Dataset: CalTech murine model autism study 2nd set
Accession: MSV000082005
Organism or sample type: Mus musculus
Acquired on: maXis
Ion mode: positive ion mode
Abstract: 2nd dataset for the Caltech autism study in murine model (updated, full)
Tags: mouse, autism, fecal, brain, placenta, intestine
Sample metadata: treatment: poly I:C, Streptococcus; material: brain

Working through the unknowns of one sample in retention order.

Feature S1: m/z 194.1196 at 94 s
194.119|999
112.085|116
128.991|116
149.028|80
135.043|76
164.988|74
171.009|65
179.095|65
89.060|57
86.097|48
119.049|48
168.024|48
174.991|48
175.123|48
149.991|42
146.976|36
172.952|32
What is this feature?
Tentative composition C11H16NO2+. A better scan would help confirm this.

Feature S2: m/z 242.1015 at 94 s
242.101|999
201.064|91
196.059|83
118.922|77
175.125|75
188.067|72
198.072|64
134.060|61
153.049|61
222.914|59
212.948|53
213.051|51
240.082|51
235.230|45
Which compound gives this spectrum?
The ion is C9H17NNaO5+. This ion alone may not settle the call.

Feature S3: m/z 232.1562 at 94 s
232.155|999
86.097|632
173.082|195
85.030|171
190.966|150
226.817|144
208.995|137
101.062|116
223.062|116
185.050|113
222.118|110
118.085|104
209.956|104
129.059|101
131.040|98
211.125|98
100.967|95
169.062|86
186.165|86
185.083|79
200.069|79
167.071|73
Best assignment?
The ion is C11H22NO4+. A better scan would help confirm this.

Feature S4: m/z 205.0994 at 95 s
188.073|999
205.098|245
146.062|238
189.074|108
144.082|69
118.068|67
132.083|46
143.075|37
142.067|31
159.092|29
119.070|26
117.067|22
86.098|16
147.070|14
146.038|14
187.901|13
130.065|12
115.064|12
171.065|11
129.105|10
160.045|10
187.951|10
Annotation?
[M+H]+ of C11H12N2O2, probably Tryptophan, NC(Cc1c[nH]c2ccccc12)C(=O)O. Class: Indoles and derivatives. Estimated probability 0.83.
Possible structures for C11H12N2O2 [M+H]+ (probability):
Tryptophan, NC(Cc1c[nH]c2ccccc12)C(=O)O (83%)
other (17%)

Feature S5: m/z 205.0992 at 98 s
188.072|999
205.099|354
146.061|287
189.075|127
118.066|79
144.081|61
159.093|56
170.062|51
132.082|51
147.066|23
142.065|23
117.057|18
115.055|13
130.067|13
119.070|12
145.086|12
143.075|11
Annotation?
Fragment formulas: 188.072 C11H10NO2+, 146.061 C9H8NO+, 144.081 C10H10N+, 118.066 C8H8N+. [M+H]+ of C11H12N2O2, probably Tryptophan, NC(Cc1c[nH]c2ccccc12)C(=O)O. Class: Indoles and derivatives. Estimated probability 0.84.
Possible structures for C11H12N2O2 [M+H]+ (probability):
Tryptophan, NC(Cc1c[nH]c2ccccc12)C(=O)O (84%)
other (16%)

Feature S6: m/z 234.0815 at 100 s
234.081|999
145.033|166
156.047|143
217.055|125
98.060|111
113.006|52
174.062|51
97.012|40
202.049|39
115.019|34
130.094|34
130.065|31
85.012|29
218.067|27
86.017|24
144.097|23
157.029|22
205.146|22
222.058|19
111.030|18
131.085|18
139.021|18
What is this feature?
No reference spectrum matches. Formula: undetermined. Neutral losses: NH3 to 217.055, C2H4O2 to 174.062.

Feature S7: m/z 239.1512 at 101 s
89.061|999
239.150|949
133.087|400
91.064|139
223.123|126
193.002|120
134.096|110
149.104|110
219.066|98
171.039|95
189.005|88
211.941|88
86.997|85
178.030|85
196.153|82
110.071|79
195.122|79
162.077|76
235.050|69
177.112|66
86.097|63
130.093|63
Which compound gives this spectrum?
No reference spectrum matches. Formula: undetermined. By mass alone: 89.061 C4H9O2+, 86.097 C5H12N+.

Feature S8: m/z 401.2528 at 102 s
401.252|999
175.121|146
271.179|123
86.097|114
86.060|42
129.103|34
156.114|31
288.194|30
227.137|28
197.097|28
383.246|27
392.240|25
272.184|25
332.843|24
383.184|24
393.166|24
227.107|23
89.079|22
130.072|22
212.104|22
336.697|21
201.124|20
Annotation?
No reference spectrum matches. Formula: undetermined. Neutral losses: H2O to 383.246. By mass alone: 86.097 C5H12N+, 86.060 C4H8NO+.

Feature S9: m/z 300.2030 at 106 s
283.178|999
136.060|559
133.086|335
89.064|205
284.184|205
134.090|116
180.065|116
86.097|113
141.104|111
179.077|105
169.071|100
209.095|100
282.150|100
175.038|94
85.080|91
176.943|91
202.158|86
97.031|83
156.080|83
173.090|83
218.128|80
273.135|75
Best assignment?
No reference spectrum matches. Formula: undetermined. Neutral losses: NH3 to 283.178. By mass alone: 97.031 C5H5O2+, 86.097 C5H12N+.

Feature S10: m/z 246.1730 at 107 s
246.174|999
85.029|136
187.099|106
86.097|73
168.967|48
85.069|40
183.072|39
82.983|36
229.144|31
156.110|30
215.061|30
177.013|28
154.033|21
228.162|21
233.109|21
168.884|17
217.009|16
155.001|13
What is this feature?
Tentative composition C12H24NO4+. Estimated probability 0.74.

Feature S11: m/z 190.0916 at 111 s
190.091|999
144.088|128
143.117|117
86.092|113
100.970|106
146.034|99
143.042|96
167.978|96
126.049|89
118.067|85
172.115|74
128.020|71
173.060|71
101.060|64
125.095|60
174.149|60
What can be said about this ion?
The ion is C8H16NO2S+. A better scan would help confirm this.

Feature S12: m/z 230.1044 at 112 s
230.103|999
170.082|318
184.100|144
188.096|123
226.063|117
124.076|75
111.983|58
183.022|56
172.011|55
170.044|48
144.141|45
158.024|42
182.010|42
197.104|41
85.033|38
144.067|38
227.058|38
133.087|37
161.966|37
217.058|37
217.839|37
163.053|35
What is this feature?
Tentative composition C10H16NO5+. A better scan would help confirm this.

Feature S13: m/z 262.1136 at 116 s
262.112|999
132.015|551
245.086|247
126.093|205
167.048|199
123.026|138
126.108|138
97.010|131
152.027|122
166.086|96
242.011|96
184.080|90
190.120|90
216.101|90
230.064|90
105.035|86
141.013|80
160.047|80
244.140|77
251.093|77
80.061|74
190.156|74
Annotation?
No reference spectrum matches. Formula: undetermined.

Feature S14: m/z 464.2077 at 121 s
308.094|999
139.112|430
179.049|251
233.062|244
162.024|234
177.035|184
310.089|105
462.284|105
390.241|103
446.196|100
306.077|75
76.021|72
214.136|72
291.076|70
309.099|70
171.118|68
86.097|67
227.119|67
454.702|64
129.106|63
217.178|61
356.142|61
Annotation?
Assigned ions: 446.196 C19H32N3O7S+, 308.094 C10H18N3O6S+, 306.077 C10H16N3O6S+, 214.136 C13H16N3+, 171.118 C13H15+, 162.024 C5H8NO3S+. [M+H]+ of C19H33N3O8S; probably 4-hydroxynonenal glutathione, CCCCCC(O)C(CC=O)SCC(NC(=O)CCC(N)C(=O)O)C(=O)NCC(=O)O or a near isomer. Class: Carboxylic acids and derivatives. Estimated probability 0.79.
Possible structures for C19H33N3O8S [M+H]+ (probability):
GSHNA, CCCCCC1OC(O)CC1SCC(NC(=O)CCC(N)C(=O)O)C(=O)NCC(=O)O (30%)
4-hydroxynonenal glutathione, CCCCCC(O)C(CC=O)SCC(NC(=O)CCC(N)C(=O)O)C(=O)NCC(=O)O (24%)
other (46%)

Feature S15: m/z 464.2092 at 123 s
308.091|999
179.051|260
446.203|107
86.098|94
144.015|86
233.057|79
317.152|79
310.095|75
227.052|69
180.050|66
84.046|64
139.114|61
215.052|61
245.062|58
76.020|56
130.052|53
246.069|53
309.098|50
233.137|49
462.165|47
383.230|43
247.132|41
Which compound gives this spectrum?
Tentative composition C19H34N3O8S+. Estimated probability 0.58.
Possible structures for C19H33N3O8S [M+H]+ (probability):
GSHNA, CCCCCC1OC(O)CC1SCC(NC(=O)CCC(N)C(=O)O)C(=O)NCC(=O)O (39%)
4-hydroxynonenal glutathione, CCCCCC(O)C(CC=O)SCC(NC(=O)CCC(N)C(=O)O)C(=O)NCC(=O)O (8%)
other (53%)

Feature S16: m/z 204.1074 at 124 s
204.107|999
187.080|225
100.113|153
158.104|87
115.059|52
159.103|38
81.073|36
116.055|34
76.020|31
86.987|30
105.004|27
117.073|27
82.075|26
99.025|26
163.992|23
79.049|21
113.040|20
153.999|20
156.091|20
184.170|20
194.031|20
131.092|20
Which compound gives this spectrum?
Ion C9H18NO2S+, likely [M+H]+ of C9H17NO2S; structure open. A better scan would help confirm this. Estimated probability 0.79.
Possible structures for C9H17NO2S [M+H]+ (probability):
2-pentyl-1,3-thiazolidine-4-carboxylic acid, CCCCCC1NC(C(=O)O)CS1 (20%)
2-pentan-2-yl-1,3-thiazolidine-4-carboxylic acid, CCCC(C)C1NC(C(=O)O)CS1 (8%)
CC(C)CCC1NC(C(=O)O)CS1 (in silico) (3%)
other (69%)

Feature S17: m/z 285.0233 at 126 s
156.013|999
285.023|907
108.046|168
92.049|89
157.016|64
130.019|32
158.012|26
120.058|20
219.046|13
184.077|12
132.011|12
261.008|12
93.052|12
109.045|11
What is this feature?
Assigned ions: 156.013 C6H6NO2S+, 108.046 C6H6NO+, 92.049 C6H6N+. [M+H]+ of C10H9ClN4O2S; best candidate, uncertain: Sulfachloropyridazine, Nc1ccc(S(=O)(=O)Nc2ccc(Cl)nn2)cc1. Class: Benzene and substituted derivatives. Estimated probability 0.65.
Possible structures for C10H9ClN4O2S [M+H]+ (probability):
Sulfachloropyridazine, Nc1ccc(S(=O)(=O)Nc2ccc(Cl)nn2)cc1 (65%)
Sulfaclozine, Nc1ccc(S(=O)(=O)Nc2cncc(Cl)n2)cc1 (4%)
other (31%)

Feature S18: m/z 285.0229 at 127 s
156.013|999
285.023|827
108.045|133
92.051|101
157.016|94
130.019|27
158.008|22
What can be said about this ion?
[M+H]+ of C10H9ClN4O2S; best candidate, uncertain: Sulfachloropyridazine, Nc1ccc(S(=O)(=O)Nc2ccc(Cl)nn2)cc1. Class: Benzene and substituted derivatives. Estimated probability 0.65.
Possible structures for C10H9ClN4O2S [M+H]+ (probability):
Sulfachloropyridazine, Nc1ccc(S(=O)(=O)Nc2ccc(Cl)nn2)cc1 (65%)
Sulfaclozine, Nc1ccc(S(=O)(=O)Nc2cncc(Cl)n2)cc1 (4%)
other (31%)

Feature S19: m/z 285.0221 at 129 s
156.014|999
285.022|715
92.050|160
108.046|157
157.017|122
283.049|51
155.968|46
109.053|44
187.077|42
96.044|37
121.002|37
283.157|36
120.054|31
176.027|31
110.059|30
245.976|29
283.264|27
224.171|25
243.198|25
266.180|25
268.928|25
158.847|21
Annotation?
Assigned ions: 156.014 C6H6NO2S+, 155.968 C6H3ClNS+, 108.046 C6H6NO+, 92.050 C6H6N+. [M+H]+ of C10H9ClN4O2S; best candidate, uncertain: Sulfachloropyridazine, Nc1ccc(S(=O)(=O)Nc2ccc(Cl)nn2)cc1. Class: Benzene and substituted derivatives. Estimated probability 0.63.
Possible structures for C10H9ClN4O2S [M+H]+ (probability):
Sulfachloropyridazine, Nc1ccc(S(=O)(=O)Nc2ccc(Cl)nn2)cc1 (63%)
Sulfaclozine, Nc1ccc(S(=O)(=O)Nc2cncc(Cl)n2)cc1 (4%)
other (33%)

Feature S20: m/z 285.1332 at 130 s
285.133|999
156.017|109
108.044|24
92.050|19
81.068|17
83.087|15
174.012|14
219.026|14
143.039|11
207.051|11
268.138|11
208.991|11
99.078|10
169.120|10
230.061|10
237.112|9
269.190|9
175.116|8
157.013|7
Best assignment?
Tentative composition C12H22NaO6+. This ion alone may not settle the call.

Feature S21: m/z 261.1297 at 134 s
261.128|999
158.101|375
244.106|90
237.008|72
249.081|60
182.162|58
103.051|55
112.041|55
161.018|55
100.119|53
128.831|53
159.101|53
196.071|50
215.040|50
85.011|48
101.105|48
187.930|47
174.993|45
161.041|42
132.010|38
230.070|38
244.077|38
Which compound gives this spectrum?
Tentative composition C11H21N2O3S+. A better scan would help confirm this.

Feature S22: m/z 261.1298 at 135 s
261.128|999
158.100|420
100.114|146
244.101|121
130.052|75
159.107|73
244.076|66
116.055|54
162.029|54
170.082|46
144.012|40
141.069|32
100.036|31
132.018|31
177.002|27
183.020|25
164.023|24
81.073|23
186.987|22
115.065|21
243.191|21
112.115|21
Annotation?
Ion C11H21N2O3S+, likely [M+H]+ of C11H20N2O3S; structure open. Estimated probability 0.75.
Possible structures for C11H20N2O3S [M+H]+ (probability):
2-[(2-pentyl-1,3-thiazolidine-4-carbonyl)amino]acetic acid, CCCCCC1NC(C(=O)NCC(=O)O)CS1 (47%)
other (53%)
